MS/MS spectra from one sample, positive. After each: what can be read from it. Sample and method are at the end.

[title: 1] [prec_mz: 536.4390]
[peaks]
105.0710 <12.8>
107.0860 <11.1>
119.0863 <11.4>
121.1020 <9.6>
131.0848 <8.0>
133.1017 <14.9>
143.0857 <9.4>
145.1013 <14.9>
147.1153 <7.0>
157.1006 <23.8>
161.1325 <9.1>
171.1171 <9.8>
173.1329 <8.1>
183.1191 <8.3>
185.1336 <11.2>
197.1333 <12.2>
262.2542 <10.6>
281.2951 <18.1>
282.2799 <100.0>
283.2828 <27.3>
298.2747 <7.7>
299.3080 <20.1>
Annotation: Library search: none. No formula scored well. Low-mass fragments fit 173.1329 C13H17+, 171.1171 C13H15+, 161.1325 C12H17+, 145.1013 C11H13+, 143.0857 C11H11+, 133.1017 C10H13+, 107.0860 C8H11+. RT 535 s.

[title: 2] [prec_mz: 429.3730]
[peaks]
137.0603 <6.0> (C8H9O2+)
137.0979 <5.3>
149.0964 <11.9> (C10H13O+)
151.0758 <11.0> (C9H11O2+)
159.1176 <4.0> (C12H15+)
163.1117 <16.4> (C11H15O+)
165.0563 <5.8>
165.0910 <100.0> (C10H13O2+)
166.0945 <13.1>
167.0705 <28.3>
175.1119 <6.2> (C12H15O+)
177.0913 <18.5> (C11H13O2+)
187.1128 <4.3> (C13H15O+)
191.1065 <16.6> (C12H15O2+)
193.0851 <4.6>
201.1267 <4.4> (C14H17O+)
205.1232 <16.9> (C13H17O2+)
219.1378 <8.5> (C14H19O2+)
429.3712 <10.1> (C29H49O2+ precursor)
Annotation: Best ion formula, uncertain: C29H49O2+. Estimated probability 0.58. RT 538 s.
Possible structures (probability): Cc1c(C)c2c(c(C)c1O)C=CC(C)(CCCC(C)CCCC(C)CCCC(C)C)O2 as [M+H]+ (0.30); Tocopherylquinone, CC1=C(C)C(=O)C(CCC(C)(O)CCCC(C)CCCC(C)CCCC(C)C)=C(C)C1=O as [M+H-H2O]+ (0.07); none of these (0.63)

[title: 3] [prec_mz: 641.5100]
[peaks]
106.0512 <33.1>
123.1169 <14.7> (C9H15+)
145.0603 <97.1> (C5H9N2O3+)
163.0726 <22.1> (C5H11N2O4+)
219.2113 <28.6> (C16H27+)
233.2253 <10.9>
237.2225 <64.5> (C16H29O+)
238.2237 <14.7>
251.2398 <22.0>
266.2496 <93.0>
267.2499 <19.9>
280.2646 <22.8> (C18H34NO+)
284.2592 <11.1> (C17H34NO2+)
294.2423 <100.0> (C18H32NO2+)
295.2449 <17.6>
308.2593 <21.0> (C19H34NO2+)
312.2527 <40.0> (C18H34NO3+)
330.2650 <11.3> (C18H36NO4+)
381.2755 <51.0> (C21H37N2O4+)
382.2816 <14.2>
395.2935 <14.0>
399.2849 <42.7> (C21H39N2O5+)
Annotation: C36H69N2O7+; most likely C36H68N2O7 as [M+H]+. No structure assigned. Likely class: Carboxylic acids and derivatives. Estimated probability 0.98. RT 538 s.
Possible structures for C36H68N2O7 [M+H]+ (probability): Topostin D (D640), CCCCCCCCCCCCCC(CC(=O)NCC(=O)NC(CO)C(=O)O)OC(=O)CCCCCCCCCCCC(C)C (0.21); CC(C)CCCCCCCCCCCC(=O)OC(CCCCCCCCCCC(C)C)CC(=O)NCC(=O)NC(CO)C(=O)O (0.20); NAGlySer 15:0/16:0, CCCCCCCCCCCCCCC(=O)OC(CCCCCCCC)CCCCCCC(=O)NCC(=O)NC(CO)C(=O)O (0.13); none of these (0.46)

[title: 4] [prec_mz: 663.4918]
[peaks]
128.0318 <3.2> (C3H7NNaO3+)
334.2360 <2.6> (C18H33NNaO3+)
403.2580 <1.3> (C21H36N2NaO4+)
421.2673 <12.1> (C21H38N2NaO5+)
422.2759 <2.9>
423.2753 <0.8> (C24H39O6+)
435.2874 <1.8>
436.2903 <0.8>
439.2055 <0.7>
495.2640 <1.1>
551.3306 <1.1>
552.3453 <0.7>
558.4516 <1.6>
576.4610 <12.8> (C33H63NNaO5+ (C3H5NO2 lost))
577.4640 <4.6>
578.4704 <1.3>
601.4929 <1.2> (C35H66N2NaO4+ (CH2O3 lost))
645.4845 <5.2> (C36H66N2NaO6+ (H2O lost))
646.4922 <1.9> (C36H67N2NaO6+•)
660.5355 <0.8>
661.5201 <0.7>
663.4922 <100.0> (C36H68N2NaO7+ precursor)
Annotation: Tentatively Topostin D (D640), CCCCCCCCCCCCCC(CC(=O)NCC(=O)NC(CO)C(=O)O)OC(=O)CCCCCCCCCCCC(C)C or a related isomer (C36H68N2O7, [M+Na]+). Likely class: Carboxylic acids and derivatives. Estimated probability 0.52. RT 543 s.
Possible structures for C36H68N2O7 [M+Na]+ (probability): CC(C)CCCCCCCCCCCC(=O)OC(CCCCCCCCCCC(C)C)CC(=O)NCC(=O)NC(CO)C(=O)O (0.30); Topostin D (D640), CCCCCCCCCCCCCC(CC(=O)NCC(=O)NC(CO)C(=O)O)OC(=O)CCCCCCCCCCCC(C)C (0.11); NAGlySer 15:0/16:0, CCCCCCCCCCCCCCC(=O)OC(CCCCCCCC)CCCCCCC(=O)NCC(=O)NC(CO)C(=O)O (0.04); CC(C)CCCCCCCCCCCC(CC(=O)NCC(=O)NC(CO)C(=O)O)OC(=O)CCCCCCCCCCC(C)C (in silico) (0.03); none of these (0.52)

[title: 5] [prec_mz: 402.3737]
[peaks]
95.0865 <9.1> (C7H11+)
107.0854 <3.4> (C8H11+)
109.1018 <7.1> (C8H13+)
119.0859 <6.6> (C9H11+)
121.1026 <5.0>
123.1171 <4.5> (C9H15+)
133.0993 <4.2>
135.1163 <10.3> (C10H15+)
145.1035 <3.5>
147.1178 <12.9> (C11H15+)
149.1326 <6.7> (C11H17+)
159.1150 <3.8>
161.1324 <15.8> (C12H17+)
163.1464 <3.8>
175.1483 <3.5> (C13H19+)
201.1623 <3.6>
203.1769 <3.4>
215.1785 <4.1>
243.2093 <3.4>
369.3530 <13.3>
370.3541 <4.0>
402.3744 <100.0> (C27H48NO+ precursor)
Annotation: C27H48NO+; most likely C27H47NO as [M+H]+. No structure assigned. Likely class: Steroids and steroid derivatives. Estimated probability 0.80. RT 546 s.
Possible structures for C27H47NO [M+H]+ (probability): CC(C)CCCC(C)C1CCC2C3CC=C4CC(NO)CCC4(C)C3CCC12C (0.28); CNC(C)CCCC(C)C1CCC2C3CC=C4CC(O)CCC4(C)C3CCC12C (0.06); CC(C)CCCC(C)C1CCC2C3CC=C4CC(ON)CCC4(C)C3CCC12C (0.05); CC(C)CCCC(C)C1CCC2C3CC(=NO)C4CCCCC4(C)C3CCC12C (0.04); none of these (0.57)

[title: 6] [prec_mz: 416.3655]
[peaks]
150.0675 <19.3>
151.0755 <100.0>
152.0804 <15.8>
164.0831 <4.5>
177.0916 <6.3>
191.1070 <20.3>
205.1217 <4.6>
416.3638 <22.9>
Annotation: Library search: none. Tentative formulas, best first: C24H51NO2P+, score 0.14. RT 549 s.

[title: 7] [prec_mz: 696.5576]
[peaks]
135.1172 <10.7> (C10H15+)
147.1175 <6.2> (C11H15+)
158.0832 <14.1>
175.1492 <5.3> (C13H19+)
191.1797 <4.1> (C14H23+)
201.1632 <18.1> (C15H21+)
202.1692 <4.9>
215.1788 <5.5> (C16H23+)
229.1570 <4.0>
306.2096 <7.7>
318.2039 <4.1>
321.2601 <11.8>
339.2692 <22.9> (C24H35O+)
340.2738 <7.9>
414.3012 <100.0> (C26H40NO3+)
415.3049 <24.1>
552.5370 <5.9>
694.6494 <5.1>
Annotation: Best ion formula, uncertain: C44H74NO5+. Estimated probability 0.81. RT 549 s.

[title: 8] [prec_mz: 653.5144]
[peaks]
81.0689 <7.9>
135.1177 <6.7> (C10H15+)
145.1019 <18.5> (C11H13+)
147.1156 <8.6>
149.1322 <15.5> (C11H17+)
161.1340 <6.8>
201.1668 <6.7>
213.1634 <6.9> (C16H21+)
227.1797 <6.2> (C17H23+)
245.1547 <17.7> (C16H21O2+)
265.2521 <8.2> (C18H33O+)
308.2596 <7.6>
309.2580 <55.8> (C23H33+)
310.2621 <16.8>
337.2515 <36.3>
338.2519 <12.4>
355.2635 <100.0> (C24H35O2+)
356.2661 <18.5>
357.2694 <12.0>
635.5051 <6.6> (C42H67O4+ (H2O lost))
651.5148 <8.7>
651.5544 <9.1>
Annotation: C42H69O5+; most likely C42H68O5 as [M+H]+. No structure assigned. Likely class: Steroids and steroid derivatives. Estimated probability 0.88. RT 551 s.
Possible structures for C42H68O5 [M+H]+ (probability): CCCCCC=CCC=CCCCCCCCC(=O)OC1CCC2(C)C(CCC3C2CC(=O)C2(C)C(C(C)CCC(=O)O)CCC32)C1 (in silico) (0.21); none of these (0.79)

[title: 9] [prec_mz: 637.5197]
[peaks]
121.1031 <9.9>
135.1163 <8.6> (C10H15+)
145.0599 <13.5>
145.1011 <6.6> (C11H13+)
147.1190 <8.5>
149.1310 <11.9>
161.1296 <13.6>
175.1498 <6.5>
181.1223 <6.0> (C11H17O2+)
185.1336 <6.4> (C14H17+)
215.1767 <9.3>
243.2098 <12.0>
261.1893 <6.0>
355.2655 <20.7>
357.2798 <100.0> (C24H37O2+)
358.2833 <26.7>
359.2887 <5.8>
395.2870 <9.6>
413.3023 <6.5>
635.4222 <5.9>
635.5260 <7.0>
635.6250 <6.5>
Annotation: [M+H-H2O]+ of C42H70O5; probably CCCCCC=CCC=CCCCCCCCC(=O)OC1CCC2(C)C(CCC3C2CC(O)C2(C)C(C(C)CCC(=O)O)CCC32)C1 or a near isomer. Likely class: Steroids and steroid derivatives. This scan alone may not settle the call. Estimated probability 0.85. RT 555 s.
Possible structures for C42H70O5 [M+H-H2O]+ (probability): CCCCCC=CCC=CCCCCCCCC(=O)OC1CCC2(C)C(CCC3C2CC(O)C2(C)C(C(C)CCC(=O)O)CCC32)C1 (0.29); CCCCCC=CCC=CCCCCCCCC(=O)OC1CCC2(C)C(C1)CC(O)C1C2CCC2(C)C(C(C)CCC(=O)O)CCC12 (in silico) (0.06); none of these (0.65)

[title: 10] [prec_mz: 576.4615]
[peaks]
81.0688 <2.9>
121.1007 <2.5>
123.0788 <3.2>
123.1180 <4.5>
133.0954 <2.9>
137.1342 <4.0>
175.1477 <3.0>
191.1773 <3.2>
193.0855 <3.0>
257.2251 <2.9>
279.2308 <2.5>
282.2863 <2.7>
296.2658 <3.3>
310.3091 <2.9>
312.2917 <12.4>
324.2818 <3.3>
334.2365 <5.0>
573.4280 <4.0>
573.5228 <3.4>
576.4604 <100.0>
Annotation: Best ion formula, uncertain: C33H63NNaO5+. This ion alone may not settle the call. RT 558 s.

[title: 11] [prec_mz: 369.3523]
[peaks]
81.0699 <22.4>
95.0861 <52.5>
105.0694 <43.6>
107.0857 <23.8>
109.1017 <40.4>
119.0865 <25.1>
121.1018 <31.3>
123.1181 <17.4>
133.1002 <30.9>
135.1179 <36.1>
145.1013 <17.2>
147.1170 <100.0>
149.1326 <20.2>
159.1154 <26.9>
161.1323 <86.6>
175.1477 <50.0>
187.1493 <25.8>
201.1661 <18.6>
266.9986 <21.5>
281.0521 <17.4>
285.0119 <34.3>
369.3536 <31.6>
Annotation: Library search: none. Tentative formulas, best first: C27H45+, score 0.67. Under C27H45+: assigned ions: 187.1493 C14H19+, 175.1477 C13H19+, 161.1323 C12H17+, 149.1326 C11H17+, 147.1170 C11H15+, 145.1013 C11H13+, 135.1179 C10H15+, 121.1018 C9H13+, 119.0865 C9H11+, 109.1017 C8H13+, 107.0857 C8H11+, 105.0694 C8H9+, 95.0861 C7H11+, 81.0699 C6H9+. RT 559 s.

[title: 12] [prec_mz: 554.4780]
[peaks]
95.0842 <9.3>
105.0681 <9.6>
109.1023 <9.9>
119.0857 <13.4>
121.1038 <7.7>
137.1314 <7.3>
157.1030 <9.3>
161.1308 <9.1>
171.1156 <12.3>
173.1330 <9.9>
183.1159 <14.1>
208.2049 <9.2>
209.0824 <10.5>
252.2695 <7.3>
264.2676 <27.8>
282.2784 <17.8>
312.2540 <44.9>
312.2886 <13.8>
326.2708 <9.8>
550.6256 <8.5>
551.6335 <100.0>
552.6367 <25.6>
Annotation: Best ion formula, uncertain: C33H64NO5+. RT 559 s.

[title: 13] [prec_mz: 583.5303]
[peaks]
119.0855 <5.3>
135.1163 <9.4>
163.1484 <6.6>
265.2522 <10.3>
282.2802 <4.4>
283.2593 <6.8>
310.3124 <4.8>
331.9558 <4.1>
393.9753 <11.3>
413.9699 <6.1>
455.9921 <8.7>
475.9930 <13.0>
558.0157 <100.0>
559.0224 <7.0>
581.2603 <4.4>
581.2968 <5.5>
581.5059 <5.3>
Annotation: Ion formula C36H71O5+; adduct and structure open. This scan alone may not settle the call. Much of the strong signal is not assigned to this ion. RT 560 s.

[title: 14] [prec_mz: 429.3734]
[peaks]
137.0965 <6.1> (C9H13O+)
149.0962 <8.5> (C10H13O+)
163.1119 <13.3> (C11H15O+)
164.0834 <11.0> (C10H12O2+•)
165.0913 <100.0> (C10H13O2+)
166.0945 <10.9>
175.1121 <4.6> (C12H15O+)
177.0917 <13.3> (C11H13O2+)
191.1069 <12.8> (C12H15O2+)
205.1229 <13.8> (C13H17O2+)
219.1384 <6.7> (C14H19O2+)
429.3730 <9.0> (C29H49O2+ precursor)
Annotation: C29H49O2+; most likely C29H48O2 as [M+H]+. No structure assigned. Likely class: Prenol lipids. Estimated probability 0.74. RT 565 s.
Possible structures for C29H48O2 [M+H]+ (probability): C=C(C)CCCC(C)CCCC(C)CCCC1(C)CCc2c(C)c(O)c(C)c(C)c2O1 (0.30); C=C(C)C(CCC(C)CCCC(C)C)CCC1(C)CCc2c(C)c(O)c(C)c(C)c2O1 (0.03); none of these (0.67)

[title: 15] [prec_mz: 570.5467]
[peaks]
95.0855 <6.7> (C7H11+)
135.1174 <6.5> (C10H15+)
254.2499 <5.3>
254.2861 <5.3>
266.2865 <20.9>
267.2850 <6.0>
268.2585 <4.8>
280.3005 <35.0> (C19H38N+)
281.3035 <7.0>
284.2946 <42.1> (C18H38NO+)
285.2959 <5.3>
298.3121 <32.4>
299.3123 <9.4>
326.3058 <5.5> (C20H40NO2+)
458.4064 <4.6>
516.5113 <4.5>
534.5234 <33.7>
535.5280 <17.7>
552.5353 <100.0> (C35H70NO3+ (H2O lost))
553.5371 <31.7>
554.5414 <8.4>
570.5452 <6.0> (C35H72NO4+ precursor)
Annotation: C35H72NO4+; most likely C35H71NO4 as [M+H]+. No structure assigned. Estimated probability 0.93. RT 566 s.

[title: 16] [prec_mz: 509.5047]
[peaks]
226.2169 <17.5> (C14H28NO+)
253.2641 <16.1> (C16H33N2+)
254.2481 <100.0> (C16H32NO+)
255.2508 <13.7>
271.2741 <17.5> (C16H35N2O+)
281.2951 <15.3> (C18H37N2+)
282.2802 <94.0> (C18H36NO+)
283.2834 <17.4>
299.3075 <15.5>
300.3108 <5.6>
310.3105 <15.9> (C20H40NO+)
509.5066 <4.4> (C32H65N2O2+ precursor)
Annotation: Tentatively N-[2-(tetradecanoylamino)ethyl]hexadecanamide, CCCCCCCCCCCCCCCC(=O)NCCNC(=O)CCCCCCCCCCCCC or a related isomer (C32H64N2O2, [M+H]+). Likely class: Fatty Acyls. Estimated probability 0.50. RT 568 s.
Possible structures for C32H64N2O2 [M+H]+ (probability): N-[2-(tetradecanoylamino)ethyl]hexadecanamide, CCCCCCCCCCCCCCCC(=O)NCCNC(=O)CCCCCCCCCCCCC (0.50); none of these (0.50)

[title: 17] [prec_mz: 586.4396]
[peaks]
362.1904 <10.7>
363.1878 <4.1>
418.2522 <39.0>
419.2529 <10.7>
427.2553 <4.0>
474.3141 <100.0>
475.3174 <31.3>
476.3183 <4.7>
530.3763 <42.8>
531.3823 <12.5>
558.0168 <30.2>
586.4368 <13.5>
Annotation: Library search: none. Tentative formulas, best first: C31H66NNaO3PS+, score 0.16. Losses from the precursor: C4H8 to 530.3763. RT 569 s.

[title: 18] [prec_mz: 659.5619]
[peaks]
95.0849 <15.8> (C7H11+)
109.1002 <12.7>
121.1024 <16.2>
123.1177 <11.9> (C9H15+)
135.1173 <40.3> (C10H15+)
149.1330 <50.5> (C11H17+)
151.1110 <14.0> (C10H15O+)
163.1476 <28.9> (C12H19+)
177.1638 <25.1> (C13H21+)
195.1385 <20.9> (C12H19O2+)
209.1546 <12.7> (C13H21O2+)
247.2426 <29.7> (C18H31+)
249.1862 <14.3> (C16H25O2+)
263.2016 <13.0> (C17H27O2+)
265.2545 <43.2>
283.2643 <42.2> (C18H35O2+)
323.2759 <13.4>
359.2956 <100.0> (C24H39O2+)
360.2991 <33.5>
439.2041 <17.3>
495.2650 <43.8>
551.3287 <28.4>
Annotation: C42H75O5+; most likely C42H74O5 as [M+H]+. No structure assigned. Estimated probability 0.80. RT 570 s.
Possible structures for C42H74O5 [M+H]+ (probability): CCCCCCC(O)CCCCCCCCCCC(=O)OC1CCC2(C)C(CCC3C2CCC2(C)C(C(C)CCC(=O)O)CCC32)C1 (in silico) (0.11); CCCCCCC(O)CCCCCCCCCCC(=O)OC1CC2C(CCC3CCCCC32C)C2CCC(C(C)CCC(=O)O)C12C (in silico) (0.08); none of these (0.81)

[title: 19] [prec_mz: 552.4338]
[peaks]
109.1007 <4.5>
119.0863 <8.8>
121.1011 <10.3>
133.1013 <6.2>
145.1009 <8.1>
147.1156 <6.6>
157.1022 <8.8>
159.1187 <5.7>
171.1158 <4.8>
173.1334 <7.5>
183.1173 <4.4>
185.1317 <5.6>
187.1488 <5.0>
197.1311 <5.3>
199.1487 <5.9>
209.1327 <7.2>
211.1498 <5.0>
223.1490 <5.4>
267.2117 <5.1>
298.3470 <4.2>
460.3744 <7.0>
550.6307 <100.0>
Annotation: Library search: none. No formula scored well. Low-mass fragments fit 145.1009 C11H13+, 133.1013 C10H13+, 121.1011 C9H13+, 119.0863 C9H11+. RT 574 s.

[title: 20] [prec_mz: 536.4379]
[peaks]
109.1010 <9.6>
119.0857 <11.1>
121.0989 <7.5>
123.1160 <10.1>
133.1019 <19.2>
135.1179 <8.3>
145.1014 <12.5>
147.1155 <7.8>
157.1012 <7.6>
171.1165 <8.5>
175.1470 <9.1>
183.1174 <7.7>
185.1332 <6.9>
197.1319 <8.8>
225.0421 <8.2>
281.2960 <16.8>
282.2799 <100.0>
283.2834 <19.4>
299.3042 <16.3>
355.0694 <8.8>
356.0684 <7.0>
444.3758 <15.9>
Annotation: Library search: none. No formula scored well. Low-mass fragments fit 171.1165 C13H15+, 157.1012 C12H13+, 145.1014 C11H13+, 133.1019 C10H13+, 119.0857 C9H11+, 109.1010 C8H13+. RT 575 s.

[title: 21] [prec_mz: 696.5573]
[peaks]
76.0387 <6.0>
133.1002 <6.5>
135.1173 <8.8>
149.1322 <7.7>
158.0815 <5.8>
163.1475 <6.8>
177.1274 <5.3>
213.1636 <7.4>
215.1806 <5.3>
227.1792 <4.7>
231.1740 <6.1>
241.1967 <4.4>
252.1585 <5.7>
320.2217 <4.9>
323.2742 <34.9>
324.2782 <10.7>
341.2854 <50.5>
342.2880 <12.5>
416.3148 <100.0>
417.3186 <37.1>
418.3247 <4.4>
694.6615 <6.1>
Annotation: Ion formula C44H74NO5+; adduct and structure open. RT 578 s.

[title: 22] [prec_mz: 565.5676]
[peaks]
209.1177 <6.8>
237.1125 <4.5>
281.2959 <17.1> (C18H37N2+)
282.2800 <100.0> (C18H36NO+)
283.2830 <19.4>
299.3062 <21.8> (C18H39N2O+)
300.3092 <5.0>
309.3275 <18.8> (C20H41N2+)
310.3113 <98.7> (C20H40NO+)
311.3149 <21.0>
327.3375 <21.9> (C20H43N2O+)
328.3406 <5.7>
565.5671 <8.3> (C36H73N2O2+ precursor)
Annotation: [M+H]+ of C36H72N2O2; probably N-[2-(hexadecanoylamino)ethyl]octadecanamide, CCCCCCCCCCCCCCCCCC(=O)NCCNC(=O)CCCCCCCCCCCCCCC or a near isomer. Likely class: Fatty Acyls. Estimated probability 0.73. RT 587 s.
Possible structures for C36H72N2O2 [M+H]+ (probability): N-[2-(hexadecanoylamino)ethyl]octadecanamide, CCCCCCCCCCCCCCCCCC(=O)NCCNC(=O)CCCCCCCCCCCCCCC (0.73); none of these (0.27)

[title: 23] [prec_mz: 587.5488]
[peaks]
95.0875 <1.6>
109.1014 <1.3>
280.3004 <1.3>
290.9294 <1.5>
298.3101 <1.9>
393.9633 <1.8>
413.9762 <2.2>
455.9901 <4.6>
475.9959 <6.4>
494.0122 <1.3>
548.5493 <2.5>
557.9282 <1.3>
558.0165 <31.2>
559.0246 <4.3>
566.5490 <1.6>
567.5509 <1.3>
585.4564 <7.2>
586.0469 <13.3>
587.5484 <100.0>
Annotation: Ion formula C36H72N2NaO2+; adduct and structure open. This ion alone may not settle the call. RT 588 s.

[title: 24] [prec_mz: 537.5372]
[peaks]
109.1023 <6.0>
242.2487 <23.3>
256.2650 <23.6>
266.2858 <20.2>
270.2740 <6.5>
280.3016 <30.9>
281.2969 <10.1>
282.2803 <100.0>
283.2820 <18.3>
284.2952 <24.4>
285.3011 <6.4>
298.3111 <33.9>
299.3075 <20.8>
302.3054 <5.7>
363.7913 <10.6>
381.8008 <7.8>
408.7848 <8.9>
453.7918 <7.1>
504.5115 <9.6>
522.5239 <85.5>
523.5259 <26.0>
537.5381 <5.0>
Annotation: Best ion formula, uncertain: C34H69N2O2+. RT 591 s.
